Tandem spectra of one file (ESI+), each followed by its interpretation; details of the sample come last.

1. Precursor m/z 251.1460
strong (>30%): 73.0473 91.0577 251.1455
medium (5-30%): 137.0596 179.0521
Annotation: Reads as metal adduct ion. tR 401 s.

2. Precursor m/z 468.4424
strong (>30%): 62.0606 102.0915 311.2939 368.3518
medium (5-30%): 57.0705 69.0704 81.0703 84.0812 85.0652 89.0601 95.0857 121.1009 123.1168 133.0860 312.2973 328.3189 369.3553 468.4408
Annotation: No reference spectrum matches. No confident formula. Low-mass fragments fit 102.0915 C5H12NO+, 95.0857 C7H11+, 89.0601 C4H9O2+, 85.0652 C5H9O+, 84.0812 C5H10N+, 81.0703 C6H9+, 69.0704 C5H9+, 62.0606 C2H8NO+, 57.0705 C4H9+. tR 402 s.

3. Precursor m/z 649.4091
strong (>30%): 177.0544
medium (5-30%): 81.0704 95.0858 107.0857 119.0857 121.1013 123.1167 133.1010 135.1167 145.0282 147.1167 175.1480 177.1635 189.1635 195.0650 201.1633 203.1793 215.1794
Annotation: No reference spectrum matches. No confident formula. Low-mass fragments fit 119.0857 C9H11+, 107.0857 C8H11+, 95.0858 C7H11+, 81.0704 C6H9+. tR 403 s.

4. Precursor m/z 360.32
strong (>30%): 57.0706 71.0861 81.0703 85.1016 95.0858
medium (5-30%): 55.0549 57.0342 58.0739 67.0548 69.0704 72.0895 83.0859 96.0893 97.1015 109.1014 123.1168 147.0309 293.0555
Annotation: Tentatively the lipid MG 18:0 (C21H42O4, [M+H]+). What was isolated is the M+1 isotope of that ion. tR 404 s.

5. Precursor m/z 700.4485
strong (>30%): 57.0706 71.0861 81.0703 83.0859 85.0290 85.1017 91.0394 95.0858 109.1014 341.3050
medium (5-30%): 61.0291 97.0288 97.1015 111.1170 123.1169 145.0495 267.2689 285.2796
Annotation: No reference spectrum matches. No confident formula. Low-mass fragments fit 111.1170 C8H15+, 109.1014 C8H13+, 97.1015 C7H13+, 97.0288 C5H5O2+, 95.0858 C7H11+, 91.0394 C3H7O3+, 85.1017 C6H13+, 85.0290 C4H5O2+, 83.0859 C6H11+, 81.0703 C6H9+, 71.0861 C5H11+, 57.0706 C4H9+. tR 405 s.

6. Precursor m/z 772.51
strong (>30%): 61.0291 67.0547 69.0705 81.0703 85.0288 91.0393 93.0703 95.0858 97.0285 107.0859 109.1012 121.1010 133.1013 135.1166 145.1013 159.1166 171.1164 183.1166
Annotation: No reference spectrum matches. No confident formula. Low-mass fragments fit 171.1164 C13H15+, 159.1166 C12H15+, 109.1012 C8H13+, 107.0859 C8H11+, 97.0285 C5H5O2+, 95.0858 C7H11+, 93.0703 C7H9+, 91.0393 C3H7O3+, 85.0288 C4H5O2+, 81.0703 C6H9+, 69.0705 C5H9+, 67.0547 C5H7+. tR 406 s.

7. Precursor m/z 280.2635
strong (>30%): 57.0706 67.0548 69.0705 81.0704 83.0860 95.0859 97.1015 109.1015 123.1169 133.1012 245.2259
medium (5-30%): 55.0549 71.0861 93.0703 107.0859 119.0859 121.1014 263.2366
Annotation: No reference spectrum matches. No confident formula. Low-mass fragments fit 109.1015 C8H13+, 107.0859 C8H11+, 97.1015 C7H13+, 95.0859 C7H11+, 93.0703 C7H9+, 83.0860 C6H11+, 81.0704 C6H9+, 71.0861 C5H11+, 69.0705 C5H9+, 67.0548 C5H7+, 57.0706 C4H9+, 55.0549 C4H7+. tR 408 s.

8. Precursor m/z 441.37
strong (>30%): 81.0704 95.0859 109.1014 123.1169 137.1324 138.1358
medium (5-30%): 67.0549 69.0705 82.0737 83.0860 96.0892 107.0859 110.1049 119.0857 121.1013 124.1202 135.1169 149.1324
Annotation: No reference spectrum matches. No confident formula. Low-mass fragments fit 149.1324 C11H17+, 137.1324 C10H17+, 119.0857 C9H11+, 109.1014 C8H13+, 107.0859 C8H11+, 95.0859 C7H11+, 83.0860 C6H11+, 81.0704 C6H9+, 69.0705 C5H9+, 67.0549 C5H7+. tR 408 s.

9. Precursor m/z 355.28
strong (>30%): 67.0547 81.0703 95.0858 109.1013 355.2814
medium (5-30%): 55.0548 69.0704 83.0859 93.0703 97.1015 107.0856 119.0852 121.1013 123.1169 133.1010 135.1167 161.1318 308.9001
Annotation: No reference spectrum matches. No confident formula. Low-mass fragments fit 119.0852 C9H11+, 109.1013 C8H13+, 107.0856 C8H11+, 97.1015 C7H13+, 95.0858 C7H11+, 93.0703 C7H9+, 83.0859 C6H11+, 81.0703 C6H9+, 69.0704 C5H9+, 67.0547 C5H7+, 55.0548 C4H7+. tR 413 s.

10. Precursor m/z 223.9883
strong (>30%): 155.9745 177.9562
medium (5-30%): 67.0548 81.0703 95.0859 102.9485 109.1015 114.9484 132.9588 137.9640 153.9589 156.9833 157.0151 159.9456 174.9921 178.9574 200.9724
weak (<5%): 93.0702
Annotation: Reads as inorganic or metal-containing ion. tR 414 s.

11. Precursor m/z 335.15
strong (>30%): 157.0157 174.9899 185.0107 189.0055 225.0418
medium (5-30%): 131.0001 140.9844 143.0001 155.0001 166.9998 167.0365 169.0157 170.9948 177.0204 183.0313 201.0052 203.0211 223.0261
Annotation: Probably not a sample metabolite as such: nickel adduct ion, NiC16H27N3O+. tR 414 s.

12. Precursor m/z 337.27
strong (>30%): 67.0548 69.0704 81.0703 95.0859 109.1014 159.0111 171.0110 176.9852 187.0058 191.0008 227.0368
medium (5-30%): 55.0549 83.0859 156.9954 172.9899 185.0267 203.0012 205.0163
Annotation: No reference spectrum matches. No confident formula. Low-mass fragments fit 109.1014 C8H13+, 95.0859 C7H11+, 83.0859 C6H11+, 81.0703 C6H9+, 69.0704 C5H9+, 67.0548 C5H7+, 55.0549 C4H7+. tR 414 s.

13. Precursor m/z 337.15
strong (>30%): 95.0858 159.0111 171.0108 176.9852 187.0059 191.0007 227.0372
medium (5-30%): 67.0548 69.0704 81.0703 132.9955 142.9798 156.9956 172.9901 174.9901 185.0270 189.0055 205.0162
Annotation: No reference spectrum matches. No confident formula. Low-mass fragments fit 95.0858 C7H11+, 81.0703 C6H9+, 69.0704 C5H9+, 67.0548 C5H7+. tR 414 s.

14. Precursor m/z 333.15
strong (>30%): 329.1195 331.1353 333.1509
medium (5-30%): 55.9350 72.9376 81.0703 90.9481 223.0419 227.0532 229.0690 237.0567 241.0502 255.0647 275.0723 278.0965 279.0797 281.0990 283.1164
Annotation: Probably not a sample metabolite as such: iron adduct ion, FeC16H27N3O+. This scan alone may not settle the call. tR 414 s.

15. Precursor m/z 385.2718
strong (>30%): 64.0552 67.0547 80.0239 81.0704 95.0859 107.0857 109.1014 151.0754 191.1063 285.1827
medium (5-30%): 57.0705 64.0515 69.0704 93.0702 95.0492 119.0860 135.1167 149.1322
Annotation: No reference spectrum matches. No confident formula. Low-mass fragments fit 149.1322 C11H17+, 119.0860 C9H11+, 109.1014 C8H13+, 107.0857 C8H11+, 95.0859 C7H11+, 95.0492 C6H7O+, 93.0702 C7H9+, 81.0704 C6H9+, 80.0239 C3H2N3+, 69.0704 C5H9+, 67.0547 C5H7+, 57.0705 C4H9+. tR 415 s.

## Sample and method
Source: Euphorbiaceae
Mass spectrometer: Q-Exactive Plus
Preparation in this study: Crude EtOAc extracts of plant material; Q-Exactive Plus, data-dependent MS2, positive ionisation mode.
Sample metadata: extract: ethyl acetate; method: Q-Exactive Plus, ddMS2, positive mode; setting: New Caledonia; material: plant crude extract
Project: New Caledonian Euphorbiaceae part1
Keywords: euphorbiaceae, new-caledonia
